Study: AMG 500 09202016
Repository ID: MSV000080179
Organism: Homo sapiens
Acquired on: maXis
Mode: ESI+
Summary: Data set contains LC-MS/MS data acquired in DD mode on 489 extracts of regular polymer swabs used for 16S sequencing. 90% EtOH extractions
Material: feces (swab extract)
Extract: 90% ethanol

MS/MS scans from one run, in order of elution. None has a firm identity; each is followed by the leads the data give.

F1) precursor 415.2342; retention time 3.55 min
strong (>30%): 175.1483 [C13H19+] 215.1771
medium (5-30%): 81.0707 [C6H9+] 91.0535 [C7H7+] 95.0843 [C7H11+] 105.0695 [C8H9+] 119.0842 131.0861 [C10H11+] 133.1013 [C10H13+] 145.1009 [C11H13+] 149.1352 161.1329 [C12H17+] 233.1933 235.1703 [C15H23O2+]
Identity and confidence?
Likely formula C21H34O8 ([M+H]+, ion C21H35O8+). Estimated probability 0.85.

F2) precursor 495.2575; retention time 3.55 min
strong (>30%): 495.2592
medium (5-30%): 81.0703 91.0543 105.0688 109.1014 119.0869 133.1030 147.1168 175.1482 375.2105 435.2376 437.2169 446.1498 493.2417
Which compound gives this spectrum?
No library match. No confident formula. Neutral losses: C2H4O2 to 435.2376. Small ions: 147.1168 C11H15+, 109.1014 C8H13+, 91.0543 C7H7+, 81.0703 C6H9+.

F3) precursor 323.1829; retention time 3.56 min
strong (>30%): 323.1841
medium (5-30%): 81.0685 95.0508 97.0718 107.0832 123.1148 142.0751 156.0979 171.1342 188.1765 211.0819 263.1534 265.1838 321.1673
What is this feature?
Best ion formula, uncertain: C16H28NaO5+. This scan alone may not settle the call.

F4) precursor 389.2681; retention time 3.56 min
strong (>30%): 325.2520 [C23H33O+] 353.2474 [C24H33O2+] 371.2581 [C24H35O3+]
medium (5-30%): 119.0858 [C9H11+] 133.1007 [C10H13+] 145.1002 [C11H13+] 147.1158 [C11H15+] 159.1154 199.1480 [C15H19+] 307.2418 [C23H31+] 326.2553 335.2373 [C24H31O+] 354.2501 372.2600
Annotation?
Tentatively 3,12-Diketocholanic acid, CC(CCC(=O)O)C1CCC2C3CCC4CC(=O)CCC4(C)C3CC(=O)C12C or a related isomer (C24H36O4, [M+H]+). Likely class: Steroids and steroid derivatives. Estimated probability 0.51.
Candidates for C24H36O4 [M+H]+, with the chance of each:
32% 3,12-Diketocholanic acid, CC(CCC(=O)O)C1CCC2C3CCC4CC(=O)CCC4(C)C3CC(=O)C12C
5% 7,12-Dioxo-5beta-cholan-24-oic acid, CC(CCC(=O)O)C1CCC2C3C(=O)CC4CCCCC4(C)C3CC(=O)C12C
63% other

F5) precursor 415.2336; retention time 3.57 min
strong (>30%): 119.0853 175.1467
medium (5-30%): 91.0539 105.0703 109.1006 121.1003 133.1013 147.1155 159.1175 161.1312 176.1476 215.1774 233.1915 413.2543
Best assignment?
Likely formula C21H34O8 ([M+H]+, ion C21H35O8+).

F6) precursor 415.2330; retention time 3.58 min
strong (>30%): 175.1469 [C13H19+]
medium (5-30%): 79.0526 81.0710 91.0537 [C7H7+] 95.0863 [C7H11+] 105.0703 [C8H9+] 119.0854 [C9H11+] 133.1002 [C10H13+] 161.1292 176.1499 215.1796 [C16H23+] 233.1907 [C16H25O+] 413.2545
weak (<5%): 147.1158 [C11H15+]
Annotation?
Likely formula C21H34O8 ([M+H]+, ion C21H35O8+). Estimated probability 0.88.
Candidates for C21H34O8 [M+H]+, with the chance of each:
11% CC(=O)OC(C)C=CC1=C(C)CC(OC2OC(CO)C(O)C(O)C2O)CC1(C)C (in silico)
89% other

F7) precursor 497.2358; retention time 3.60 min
strong (>30%): 497.2360 [C23H38NaO10+ (precursor)]
medium (5-30%): 119.0849 [C9H11+] 133.0991 175.1475 [C13H19+] 437.2152 495.2563
weak (<5%): 91.0545 [C7H7+] 93.0701 [C7H9+] 147.1195 176.1483 201.1626 [C15H21+] 377.1922 [C19H30NaO6+] 435.2415 438.2158
What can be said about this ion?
Best ion formula, uncertain: C23H38NaO10+. Estimated probability 0.68.

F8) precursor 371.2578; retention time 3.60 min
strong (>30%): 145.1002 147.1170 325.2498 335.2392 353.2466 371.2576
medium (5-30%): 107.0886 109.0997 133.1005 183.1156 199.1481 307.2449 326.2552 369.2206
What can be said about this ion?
Ion formula C24H35O3+; adduct and structure open. This scan alone may not settle the call.

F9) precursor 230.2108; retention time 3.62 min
strong (>30%): 202.2150 [C12H28NO+] 230.2113 [C13H28NO2+ (precursor)]
medium (5-30%): 203.2216 212.1991
weak (<5%): 83.0872 101.0755 127.1110 184.2020
Identity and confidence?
Likely formula C13H27NO2 ([M+H]+, ion C13H28NO2+). This scan alone may not settle the call. Estimated probability 0.78.
Candidates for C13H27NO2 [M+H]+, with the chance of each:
13% CCCCCCCNCCCCCC(=O)O
87% other

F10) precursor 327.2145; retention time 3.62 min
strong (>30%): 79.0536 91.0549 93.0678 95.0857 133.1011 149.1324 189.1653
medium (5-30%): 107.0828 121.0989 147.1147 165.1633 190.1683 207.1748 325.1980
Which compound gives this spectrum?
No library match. No confident formula. Small ions: 165.1633 C12H21+, 149.1324 C11H17+, 133.1011 C10H13+, 95.0857 C7H11+, 91.0549 C7H7+, 79.0536 C6H7+.

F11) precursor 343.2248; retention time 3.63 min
strong (>30%): 121.0638 [C8H9O+] 179.1424 [C12H19O+]
medium (5-30%): 81.0692 [C6H9+] 91.0523 107.0842 121.1001 [C9H13+] 135.0807 [C9H11O+] 135.1174 [C10H15+] 161.1294 209.1516 267.1708 269.1880 [C19H25O+] 325.2148 [C22H29O2+] 326.2219 [C22H30O2+•]
Best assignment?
Likely formula C22H30O3 ([M+H]+, ion C22H31O3+). Estimated probability 0.81.
Candidates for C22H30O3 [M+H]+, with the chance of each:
14% 3-oxo-23,24-bisnorchola-1,4-dien-22-oate, CC(C(=O)O)C1CCC2C3CCC4=CC(=O)C=CC4(C)C3CCC12C
14% CCC(=O)OC1CC2C3CCC4=CC(=O)C=CC4(C)C3CCC2(C)C1
5% CC(=O)OC1CCC2C3CCC4=CC(=O)C=C(C)C4(C)C3CCC12C
5% boldenone propionate, CCC(=O)OC1CCC2C3CCC4=CC(=O)C=CC4(C)C3CCC12C
4% CC(=O)COC1CCC2C3CCC4=CC(=O)C=CC4(C)C3CCC12C
58% other

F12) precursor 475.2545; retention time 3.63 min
strong (>30%): 175.1471 [C13H19+]
medium (5-30%): 93.0708 [C7H9+] 105.0681 119.0864 133.1008 [C10H13+] 176.1527 473.3467
weak (<5%): 91.0548 [C7H7+] 95.0838 107.0873 235.1635 293.2144 473.1487
Best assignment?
Best ion formula, uncertain: C23H39O10+. This scan alone may not settle the call. Estimated probability 0.68.

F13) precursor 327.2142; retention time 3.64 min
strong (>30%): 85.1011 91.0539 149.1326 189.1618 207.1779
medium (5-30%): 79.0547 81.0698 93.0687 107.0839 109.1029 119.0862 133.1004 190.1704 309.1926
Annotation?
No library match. No confident formula. Small ions: 149.1326 C11H17+, 133.1004 C10H13+, 119.0862 C9H11+, 91.0539 C7H7+, 85.1011 C6H13+, 81.0698 C6H9+, 79.0547 C6H7+.

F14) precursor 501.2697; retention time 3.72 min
strong (>30%): 201.1632 [C15H21+]
medium (5-30%): 95.0843 [C7H11+] 107.0834 117.0695 [C9H9+] 119.0849 [C9H11+] 131.0862 [C10H11+] 133.1013 [C10H13+] 145.1001 [C11H13+] 159.1149 173.1336 199.1675 202.1698 261.1811
weak (<5%): 81.0696 [C6H9+]
Annotation?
Likely formula C25H40O10 ([M+H]+, ion C25H41O10+). Estimated probability 0.79.

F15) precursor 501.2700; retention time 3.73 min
strong (>30%): 201.1636 [C15H21+]
medium (5-30%): 89.0590 [C4H9O2+] 93.0690 [C7H9+] 95.0865 107.0856 [C8H11+] 117.0680 119.0830 131.0852 [C10H11+] 133.0857 [C6H13O3+] 145.0999 [C11H13+] 199.1691 [C12H23O2+] 202.1665 261.1837 [C17H25O2+] 319.2285
Best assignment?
Likely formula C25H40O10 ([M+H]+, ion C25H41O10+). Estimated probability 0.77.

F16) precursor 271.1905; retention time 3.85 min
strong (>30%): 81.0698 [C6H9+] 95.0857 [C7H11+] 109.1003 [C8H13+] 151.1469 [C11H19+]
medium (5-30%): 83.0860 [C6H11+] 169.1577 [C11H21O+]
weak (<5%): 93.0698 209.1851 271.1931 [C15H27O4+ (precursor)]
What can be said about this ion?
Likely formula C15H26O4 ([M+H]+, ion C15H27O4+). Estimated probability 0.88.

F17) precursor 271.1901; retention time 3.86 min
strong (>30%): 81.0692 [C6H9+] 95.0853 [C7H11+] 109.1003 [C8H13+] 151.1462
medium (5-30%): 82.0728 83.0885 93.0701 [C7H9+] 121.1026 152.1506 156.0946
weak (<5%): 96.0871 139.1102 149.1308 187.1138
What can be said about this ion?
Best ion formula, uncertain: C15H27O4+. This scan alone may not settle the call. Estimated probability 0.78.

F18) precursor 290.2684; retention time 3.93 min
strong (>30%): 290.2688 [C16H36NO3+ (precursor)]
medium (5-30%): 88.0753 [C4H10NO+] 242.2461 [C15H32NO+]
weak (<5%): 90.0537 151.0927 195.0202 198.2257 222.9424 243.1135 243.2547 249.1913 254.2541 272.2594 [C16H34NO2+] 272.8653
Which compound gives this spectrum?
Ion formula C16H36NO3+; adduct and structure open. This scan alone may not settle the call. Estimated probability 0.92.
Candidates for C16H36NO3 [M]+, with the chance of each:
30% dodecyl-hydroxy-bis(2-hydroxyethyl)azanium, CCCCCCCCCCCC[N+](O)(CCO)CCO
70% other

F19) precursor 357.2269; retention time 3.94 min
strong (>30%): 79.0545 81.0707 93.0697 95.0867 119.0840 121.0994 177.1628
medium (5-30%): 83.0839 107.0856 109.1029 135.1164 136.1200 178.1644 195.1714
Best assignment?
Best ion formula, uncertain: C19H33O6+. This scan alone may not settle the call.

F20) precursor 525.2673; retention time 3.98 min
strong (>30%): 525.2680 [C25H42NaO10+ (precursor)]
medium (5-30%): 147.1192 465.2448 [C23H38NaO8+] 523.2867
weak (<5%): 89.0601 [C4H9O2+] 91.0528 119.0855 [C9H11+] 121.0997 133.0999 203.1808 285.1829 345.2040 [C19H30NaO4+] 405.2259 466.2495
Which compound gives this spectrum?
Best ion formula, uncertain: C25H42NaO10+. This scan alone may not settle the call. Estimated probability 0.65.

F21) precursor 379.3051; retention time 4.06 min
strong (>30%): 89.0592 [C4H9O2+] 133.0857 [C6H13O3+] 239.1482 [C10H23O6+]
medium (5-30%): 85.1025 87.0451 134.0874 145.0979 151.0931 177.1105 221.1386 [C10H21O5+] 227.2013 240.1520 341.2144 379.3068 [C20H43O6+ (precursor)]
What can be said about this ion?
Best ion formula, uncertain: C20H43O6+. This scan alone may not settle the call. Estimated probability 0.89.
Candidates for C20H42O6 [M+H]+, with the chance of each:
26% 2-[2-[2-[2-(2-decoxyethoxy)ethoxy]ethoxy]ethoxy]ethanol, CCCCCCCCCCOCCOCCOCCOCCOCCO
10% CC(C)CCCCCCCOCCOCCOCCOCCOCCO
7% CCCCCCC(C)CCOCCOCCOCCOCCOCCO
3% CCCCCCCC(C)COCCOCCOCCOCCOCCO
3% CCCCCC(CC)CCOCCOCCOCCOCCOCCO
51% other

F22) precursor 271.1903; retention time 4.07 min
strong (>30%): 95.0852 [C7H11+] 151.1470 [C11H19+]
medium (5-30%): 81.0703 [C6H9+] 82.0746 83.0849 [C6H11+] 96.0888 107.0857 [C8H11+] 109.0989 110.1021 125.0953 [C8H13O+] 128.0664 152.1501 211.1701 [C13H23O2+] 254.2520
What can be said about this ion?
Likely formula C15H26O4 ([M+H]+, ion C15H27O4+). Estimated probability 0.90.
Candidates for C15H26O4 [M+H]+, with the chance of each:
8% [(Z)-2-acetyloxyundec-5-enyl] acetate, CCCCCC=CCCC(COC(C)=O)OC(C)=O
4% CC(=O)OCCC1C(C)(C)CCCC1(C)OC(C)=O
3% CCCCCC=CCC(CCOC(C)=O)OC(C)=O (in silico)
85% other

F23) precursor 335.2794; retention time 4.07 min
strong (>30%): 89.0597 133.0854 195.1216 [C8H19O5+]
medium (5-30%): 85.1030 90.0631 99.1163 [C7H15+] 107.0689 109.1020 [C8H13+] 134.0883 141.1642 [C10H21+] 151.0969 [C6H15O4+] 153.1226 177.1112
weak (<5%): 135.0542
Identity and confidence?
Tentatively 2-[2-[2-(2-decoxyethoxy)ethoxy]ethoxy]ethanol, CCCCCCCCCCOCCOCCOCCOCCO or a related isomer (C18H38O5, [M+H]+). Likely class: Organooxygen compounds. Estimated probability 0.55.
Candidates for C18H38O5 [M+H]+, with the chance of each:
55% 2-[2-[2-(2-decoxyethoxy)ethoxy]ethoxy]ethanol, CCCCCCCCCCOCCOCCOCCOCCO
6% 2-[2-[2-[2-(3-methylnonoxy)ethoxy]ethoxy]ethoxy]ethanol, CCCCCCC(C)CCOCCOCCOCCOCCO
3% 2-[2-[2-[2-(2-methylnonoxy)ethoxy]ethoxy]ethoxy]ethanol, CCCCCCCC(C)COCCOCCOCCOCCO
36% other

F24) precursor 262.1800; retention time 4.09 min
strong (>30%): 229.1466 [C15H19NO+•] 244.1700 [C16H22NO+] 262.1795 [C16H24NO2+ (precursor)]
medium (5-30%): 173.0852 214.1221 [C14H16NO+] 230.1497 245.1741
weak (<5%): 174.0897 199.0956 201.1129 215.1240
Which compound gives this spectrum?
Likely formula C16H23NO2 ([M+H]+, ion C16H24NO2+). This scan alone may not settle the call. Estimated probability 0.74.

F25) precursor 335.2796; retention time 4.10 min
strong (>30%): 89.0597 133.0858 195.1214 [C8H19O5+]
medium (5-30%): 107.0812 135.1188 151.0972 [C6H15O4+] 227.1964
weak (<5%): 85.1049 193.1460 213.1542 245.1601 302.7246 311.1829 317.1243
Best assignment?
Tentatively 2-[2-[2-(2-decoxyethoxy)ethoxy]ethoxy]ethanol, CCCCCCCCCCOCCOCCOCCOCCO or a related isomer (C18H38O5, [M+H]+). Likely class: Organooxygen compounds. Estimated probability 0.53.
Candidates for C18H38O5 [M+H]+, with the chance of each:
53% 2-[2-[2-(2-decoxyethoxy)ethoxy]ethoxy]ethanol, CCCCCCCCCCOCCOCCOCCOCCO
6% 2-[2-[2-[2-(3-methylnonoxy)ethoxy]ethoxy]ethoxy]ethanol, CCCCCCC(C)CCOCCOCCOCCOCCO
3% 2-[2-[2-[2-(2-methylnonoxy)ethoxy]ethoxy]ethoxy]ethanol, CCCCCCCC(C)COCCOCCOCCOCCO
38% other

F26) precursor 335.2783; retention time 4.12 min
strong (>30%): 89.0580 133.0864 195.1227 [C8H19O5+]
medium (5-30%): 85.1017 [C6H13+] 107.0685 109.0968 171.1425 177.1119 210.0102 227.2012 311.1201 333.1403 333.1954 335.2790 [C18H39O5+ (precursor)]
Best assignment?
Likely formula C18H38O5 ([M+H]+, ion C18H39O5+). This scan alone may not settle the call. Estimated probability 0.81.
Candidates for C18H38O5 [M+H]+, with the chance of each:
27% 2-[2-[2-(2-decoxyethoxy)ethoxy]ethoxy]ethanol, CCCCCCCCCCOCCOCCOCCOCCO
5% 2-[2-[2-[2-(3-methylnonoxy)ethoxy]ethoxy]ethoxy]ethanol, CCCCCCC(C)CCOCCOCCOCCOCCO
5% 2-[2-[2-[2-(2-methylnonoxy)ethoxy]ethoxy]ethoxy]ethanol, CCCCCCCC(C)COCCOCCOCCOCCO
3% 2-[2-[2-[2-(6-methylnonoxy)ethoxy]ethoxy]ethoxy]ethanol, CCCC(C)CCCCCOCCOCCOCCOCCO
3% 2-[2-[2-[2-(4-methylnonoxy)ethoxy]ethoxy]ethoxy]ethanol, CCCCCC(C)CCCOCCOCCOCCOCCO
57% other

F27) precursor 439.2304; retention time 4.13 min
strong (>30%): 439.2291 [C21H36NaO8+ (precursor)]
medium (5-30%): 93.0694 [C7H9+] 177.1654 379.2061 [C19H32NaO6+] 437.2513
weak (<5%): 79.0558 89.0582 107.0851 [C8H11+] 121.0987 135.1162 [C10H15+] 149.1309 319.1881 377.2261 380.2133
What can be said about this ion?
Likely formula C21H36O8 ([M+Na]+, ion C21H36NaO8+). Estimated probability 0.89.

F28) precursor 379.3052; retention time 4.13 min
strong (>30%): 85.1023 89.0594 [C4H9O2+] 133.0851 [C6H13O3+] 239.1502
medium (5-30%): 83.0839 95.0858 [C7H11+] 141.1617 177.1125 [C8H17O4+] 177.1606 195.1233 [C8H19O5+] 227.1982 229.2123 310.2145 319.1848
Best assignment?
Likely formula C20H42O6 ([M+H]+, ion C20H43O6+). Likely class: Organooxygen compounds. Estimated probability 0.79.
Candidates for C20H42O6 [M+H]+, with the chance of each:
38% 2-[2-[2-[2-(2-decoxyethoxy)ethoxy]ethoxy]ethoxy]ethanol, CCCCCCCCCCOCCOCCOCCOCCOCCO
6% CCCCCCC(C)CCOCCOCCOCCOCCOCCO
5% CC(C)CCCCCCCOCCOCCOCCOCCOCCO
51% other

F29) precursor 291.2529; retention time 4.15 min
strong (>30%): 89.0592 151.0956 [C6H15O4+]
medium (5-30%): 85.1022 118.0853 133.0852 147.0234 152.1007 153.0975 171.1156 216.8928 228.2027 242.2221 242.2538 289.1245
What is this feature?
Likely formula C16H34O4 ([M+H]+, ion C16H35O4+). Likely class: Organooxygen compounds. This scan alone may not settle the call. Estimated probability 0.91.
Candidates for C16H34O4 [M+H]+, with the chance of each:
44% 2-[2-(2-decoxyethoxy)ethoxy]ethanol, CCCCCCCCCCOCCOCCOCCO
13% 2-[2-(2-decan-2-yloxyethoxy)ethoxy]ethanol, CCCCCCCCC(C)OCCOCCOCCO
4% 2-[2-(2-decan-3-yloxyethoxy)ethoxy]ethanol, CCCCCCCC(CC)OCCOCCOCCO
39% other
